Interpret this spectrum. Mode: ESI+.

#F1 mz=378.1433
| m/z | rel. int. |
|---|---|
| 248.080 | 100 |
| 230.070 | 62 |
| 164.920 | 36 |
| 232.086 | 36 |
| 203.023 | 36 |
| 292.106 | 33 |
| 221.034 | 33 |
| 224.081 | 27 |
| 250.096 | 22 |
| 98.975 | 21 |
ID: Precursor loses C6H10O4 to 232.086. It comes off at 0.4 min.
